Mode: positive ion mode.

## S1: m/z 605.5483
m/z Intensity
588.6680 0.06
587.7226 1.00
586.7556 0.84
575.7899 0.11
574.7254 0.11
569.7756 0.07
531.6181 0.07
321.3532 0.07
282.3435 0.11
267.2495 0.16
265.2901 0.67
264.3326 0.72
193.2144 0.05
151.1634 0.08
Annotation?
Ion formula C39H73O4+; adduct and structure open. A better scan would help confirm this. Much of the strong signal is not assigned to this ion. Eluted at 60.9 min.

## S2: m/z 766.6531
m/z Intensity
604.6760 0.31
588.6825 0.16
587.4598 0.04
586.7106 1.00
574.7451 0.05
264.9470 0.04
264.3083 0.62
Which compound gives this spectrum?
Ion formula C46H88NO7+; adduct and structure open. A better scan would help confirm this. Much of the strong signal is not assigned to this ion. Eluted at 61.0 min.

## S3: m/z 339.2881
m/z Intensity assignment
339.2888 1.00 C21H39O3+ precursor
265.2521 0.10 C18H33O+ (C3H6O2 lost)
247.2416 0.07 C18H31+ (C3H8O3 lost)
163.1479 0.04 C12H19+
149.1323 0.09 C11H17+
135.1166 0.18 C10H15+
123.1166 0.06 C9H15+
121.1011 0.20 C9H13+
111.1168 0.08 C8H15+
109.1011 0.16 C8H13+
107.0855 0.07 C8H11+
97.1011 0.19 C7H13+
95.0855 0.24 C7H11+
93.0699 0.06 C7H9+
Best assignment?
Ion C21H39O3+, likely [M+H-H2O]+ of C21H40O4; structure open. Eluted at 60.9 min.

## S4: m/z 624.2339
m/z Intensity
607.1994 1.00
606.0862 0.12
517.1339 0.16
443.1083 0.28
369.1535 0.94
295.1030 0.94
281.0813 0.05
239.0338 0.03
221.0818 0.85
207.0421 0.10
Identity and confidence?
Likely siloxane background ion. A better scan would help confirm this. Eluted at 61.1 min.

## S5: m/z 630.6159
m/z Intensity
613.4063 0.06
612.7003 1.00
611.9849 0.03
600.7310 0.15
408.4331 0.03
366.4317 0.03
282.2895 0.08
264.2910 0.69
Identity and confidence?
Ion formula C42H80NO2+; adduct and structure open. A better scan would help confirm this. Much of the strong signal is not assigned to this ion. Eluted at 61.0 min.

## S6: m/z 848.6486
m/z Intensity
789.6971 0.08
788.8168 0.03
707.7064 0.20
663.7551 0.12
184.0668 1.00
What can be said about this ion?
Best ion formula, uncertain: C50H91NO7P+. A better scan would help confirm this. Much of the strong signal is not assigned to this ion. Eluted at 60.8 min.

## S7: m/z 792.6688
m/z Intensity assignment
614.6227 0.05 C42H80NO+
282.2786 0.13 C18H36NO+
265.2716 0.06
264.2681 1.00 C18H34N+
252.2681 0.13 C17H34N+
184.0730 0.04
What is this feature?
A weak lead: HexCer 42:2;O2, C48H91NO8, [M+H-H2O]+. Eluted at 60.9 min.

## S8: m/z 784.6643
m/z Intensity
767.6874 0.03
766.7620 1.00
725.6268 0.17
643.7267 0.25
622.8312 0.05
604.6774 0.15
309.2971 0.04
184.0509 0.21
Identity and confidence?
Best ion formula, uncertain: C46H90NO8+. This ion alone may not settle the call. Much of the strong signal is not assigned to this ion. Eluted at 60.9 min.

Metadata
Sample origin: Homo sapiens
Instrument: LTQ Orbitrap Velos
Study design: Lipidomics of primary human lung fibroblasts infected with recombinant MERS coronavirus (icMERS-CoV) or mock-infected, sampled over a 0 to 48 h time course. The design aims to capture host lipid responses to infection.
This injection: treatment: mock infection (control); method: lipidomics LC-MS/MS, HSST3 column, positive mode; time: 48 h; material: primary lung fibroblasts
Title: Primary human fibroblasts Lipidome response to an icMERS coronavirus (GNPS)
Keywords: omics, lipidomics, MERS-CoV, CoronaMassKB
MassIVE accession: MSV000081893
